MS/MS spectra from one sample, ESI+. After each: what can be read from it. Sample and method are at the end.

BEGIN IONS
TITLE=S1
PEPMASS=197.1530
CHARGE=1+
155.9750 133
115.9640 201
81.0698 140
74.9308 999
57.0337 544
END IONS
Tentative composition C12H21O2+. This spectrum alone may not be enough to confirm it. Much of the strong signal is not assigned to this ion. Elutes at 11.5 min. Collision energy 40.

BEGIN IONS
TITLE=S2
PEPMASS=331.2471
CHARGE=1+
295.2236 761
266.7744 710
95.0857 999 C7H11+
93.8895 646
81.0698 797 C6H9+
69.0699 694 C5H9+
END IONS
C18H35O5+; most likely C18H34O5 as [M+H]+. No structure assigned. This scan alone may not settle the call. (p = 0.89). Elutes at 11.5 min. Collision energy 40.

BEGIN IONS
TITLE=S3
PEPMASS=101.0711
88.0233 73
79.0178 68
61.0398 31
60.0448 999 C2H6NO+ loss of C2H3N
59.0606 200 C2H7N2+ loss of C2H2O
56.9651 240
END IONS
Tentative composition C4H9N2O+. (p = 0.88). Elutes at 11.6 min. Collision energy 40.

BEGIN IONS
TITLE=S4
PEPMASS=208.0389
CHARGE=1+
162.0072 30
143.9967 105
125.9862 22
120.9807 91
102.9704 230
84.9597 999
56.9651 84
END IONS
Reads as inorganic or metal-containing ion. (p = 0.80). Elutes at 11.6 min. Collision energy 40.

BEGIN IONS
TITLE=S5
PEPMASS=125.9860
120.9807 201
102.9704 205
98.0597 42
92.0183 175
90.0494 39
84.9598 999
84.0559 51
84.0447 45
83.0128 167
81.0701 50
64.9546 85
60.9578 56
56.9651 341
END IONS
Reads as inorganic or metal-containing ion. (p = 0.80). Elutes at 11.6 min. Collision energy 40.

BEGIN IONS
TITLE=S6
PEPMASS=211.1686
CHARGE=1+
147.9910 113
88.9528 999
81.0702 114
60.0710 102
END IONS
Tentative composition C13H23O2+. Another ion of the same compound would help confirm this. Much of the strong signal is not assigned to this ion. Elutes at 11.6 min. Collision energy 40.

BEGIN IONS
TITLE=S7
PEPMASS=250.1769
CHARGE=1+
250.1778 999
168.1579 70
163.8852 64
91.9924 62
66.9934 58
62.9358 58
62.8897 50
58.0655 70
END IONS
Ion formula C13H25NNaO2+; adduct and structure open. Another ion of the same compound would help confirm this. Elutes at 11.6 min. Collision energy 40.

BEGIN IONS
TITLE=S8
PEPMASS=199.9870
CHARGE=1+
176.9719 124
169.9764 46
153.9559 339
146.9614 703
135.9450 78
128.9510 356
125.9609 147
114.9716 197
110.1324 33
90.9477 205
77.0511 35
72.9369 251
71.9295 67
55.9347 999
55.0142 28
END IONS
Reads as inorganic or metal-containing ion. (p = 0.80). Elutes at 11.6 min. Collision energy 40.

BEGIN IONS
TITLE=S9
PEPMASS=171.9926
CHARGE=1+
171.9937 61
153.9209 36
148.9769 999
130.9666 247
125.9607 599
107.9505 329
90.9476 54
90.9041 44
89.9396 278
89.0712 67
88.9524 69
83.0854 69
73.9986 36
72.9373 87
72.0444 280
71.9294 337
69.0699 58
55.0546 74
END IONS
Reads as inorganic or metal-containing ion. (p = 0.80). Elutes at 11.6 min. Collision energy 40.

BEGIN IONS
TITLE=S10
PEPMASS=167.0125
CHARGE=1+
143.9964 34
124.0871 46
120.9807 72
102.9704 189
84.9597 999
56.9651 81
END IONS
Reads as inorganic or metal-containing ion. (p = 0.80). Elutes at 11.7 min. Collision energy 40.

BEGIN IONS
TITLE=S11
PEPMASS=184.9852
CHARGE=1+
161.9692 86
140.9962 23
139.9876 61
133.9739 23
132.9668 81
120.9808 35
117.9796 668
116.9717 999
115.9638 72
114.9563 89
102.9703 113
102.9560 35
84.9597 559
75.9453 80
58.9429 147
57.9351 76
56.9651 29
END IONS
Reads as inorganic or metal-containing ion. (p = 0.80). Elutes at 11.7 min. Collision energy 40.

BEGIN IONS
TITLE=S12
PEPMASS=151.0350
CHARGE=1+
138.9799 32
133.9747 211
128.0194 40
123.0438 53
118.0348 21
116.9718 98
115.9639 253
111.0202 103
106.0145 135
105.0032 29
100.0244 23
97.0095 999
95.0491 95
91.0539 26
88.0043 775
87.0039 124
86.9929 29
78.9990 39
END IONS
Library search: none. No formula scored well. Mass differences fit CH3NO to 106.0145. Elutes at 11.7 min. Collision energy 40.

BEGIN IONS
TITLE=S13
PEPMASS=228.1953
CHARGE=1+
175.1485 130 C13H19+ loss of 2 H2O + NH3
163.9646 403
134.9625 129
119.9753 886
118.9676 999
117.9600 70
109.1014 442 C8H13+
97.1012 75 C7H13+
95.0857 864 C7H11+
84.9597 73
83.0856 240 C6H11+
81.0700 411 C6H9+
69.0702 76 C5H9+
67.0544 639 C5H7+
60.9385 71
59.9304 84
57.0704 121 C4H9+
55.0546 359 C4H7+
END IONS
Ion formula C13H26NO2+; adduct and structure open. (p = 0.99). Elutes at 11.7 min. Collision energy 40.

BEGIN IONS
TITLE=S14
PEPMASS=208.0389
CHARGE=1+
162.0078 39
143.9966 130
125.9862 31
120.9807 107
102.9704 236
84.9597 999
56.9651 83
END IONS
Reads as inorganic or metal-containing ion. (p = 0.80). Elutes at 11.8 min. Collision energy 40.

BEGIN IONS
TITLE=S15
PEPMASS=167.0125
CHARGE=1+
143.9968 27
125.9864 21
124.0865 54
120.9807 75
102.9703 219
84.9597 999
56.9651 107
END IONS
Reads as inorganic or metal-containing ion. (p = 0.80). Elutes at 11.9 min. Collision energy 40.

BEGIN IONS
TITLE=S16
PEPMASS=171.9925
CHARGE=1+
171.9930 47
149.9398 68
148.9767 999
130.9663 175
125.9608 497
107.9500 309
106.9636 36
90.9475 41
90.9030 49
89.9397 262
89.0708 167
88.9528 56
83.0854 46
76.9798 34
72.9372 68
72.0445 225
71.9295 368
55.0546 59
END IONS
Reads as inorganic or metal-containing ion. (p = 0.80). Elutes at 11.9 min. Collision energy 40.

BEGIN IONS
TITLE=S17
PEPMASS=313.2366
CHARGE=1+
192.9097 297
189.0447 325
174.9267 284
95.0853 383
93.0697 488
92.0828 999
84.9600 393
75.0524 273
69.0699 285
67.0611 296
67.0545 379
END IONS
C18H33O4+; most likely C18H32O4 as [M+H]+. No structure assigned. Much of the strong signal is not assigned to this ion. Elutes at 11.9 min. Collision energy 40.

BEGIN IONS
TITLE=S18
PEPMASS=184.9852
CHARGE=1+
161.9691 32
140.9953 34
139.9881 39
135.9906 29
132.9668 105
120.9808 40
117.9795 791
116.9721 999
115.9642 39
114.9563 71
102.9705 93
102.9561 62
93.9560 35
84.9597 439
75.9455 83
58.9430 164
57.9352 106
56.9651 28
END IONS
Reads as inorganic or metal-containing ion. (p = 0.80). Elutes at 11.9 min. Collision energy 40.

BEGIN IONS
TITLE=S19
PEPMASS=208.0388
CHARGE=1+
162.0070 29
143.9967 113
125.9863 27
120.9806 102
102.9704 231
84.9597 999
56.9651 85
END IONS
Reads as inorganic or metal-containing ion. (p = 0.80). Elutes at 12.0 min. Collision energy 40.

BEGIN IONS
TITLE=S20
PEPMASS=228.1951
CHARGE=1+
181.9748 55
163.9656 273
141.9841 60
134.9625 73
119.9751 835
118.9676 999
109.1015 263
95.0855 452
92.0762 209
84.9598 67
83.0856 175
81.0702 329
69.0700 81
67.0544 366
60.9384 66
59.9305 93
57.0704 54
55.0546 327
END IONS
Tentative composition C13H26NO2+. This spectrum alone may not be enough to confirm it. Much of the strong signal is not assigned to this ion. Elutes at 12.0 min. Collision energy 40.

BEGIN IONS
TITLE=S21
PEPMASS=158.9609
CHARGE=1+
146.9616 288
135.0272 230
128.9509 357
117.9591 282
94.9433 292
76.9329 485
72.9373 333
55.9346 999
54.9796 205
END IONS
Reads as inorganic or metal-containing ion. (p = 0.80). Elutes at 12.0 min. Collision energy 40.

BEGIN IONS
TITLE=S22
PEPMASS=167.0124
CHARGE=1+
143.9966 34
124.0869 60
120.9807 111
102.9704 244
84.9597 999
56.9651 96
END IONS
Probably not a sample metabolite as such: calcium adduct ion, CaC5H7N2O2+. (p = 0.89). Elutes at 12.1 min. Collision energy 40.

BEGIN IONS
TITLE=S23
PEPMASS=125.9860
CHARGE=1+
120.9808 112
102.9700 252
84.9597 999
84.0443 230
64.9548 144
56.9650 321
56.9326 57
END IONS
Probably not a sample metabolite as such: calcium adduct ion, CaC3H4NO2+. (p = 0.65). Elutes at 12.1 min. Collision energy 40.

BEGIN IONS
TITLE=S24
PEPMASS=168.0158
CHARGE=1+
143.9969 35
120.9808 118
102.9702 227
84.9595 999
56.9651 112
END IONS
Reads as inorganic or metal-containing ion. (p = 0.80). Elutes at 12.1 min. Collision energy 40.

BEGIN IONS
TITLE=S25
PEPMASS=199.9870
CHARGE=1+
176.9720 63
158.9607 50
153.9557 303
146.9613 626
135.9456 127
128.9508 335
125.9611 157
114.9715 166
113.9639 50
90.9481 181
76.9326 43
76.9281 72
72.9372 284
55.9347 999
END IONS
Reads as inorganic or metal-containing ion. (p = 0.80). Elutes at 12.1 min. Collision energy 40.

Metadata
Sample origin: Canis lupus familiaris
MS platform: Thermo Q Exactive Orbitrap
Sample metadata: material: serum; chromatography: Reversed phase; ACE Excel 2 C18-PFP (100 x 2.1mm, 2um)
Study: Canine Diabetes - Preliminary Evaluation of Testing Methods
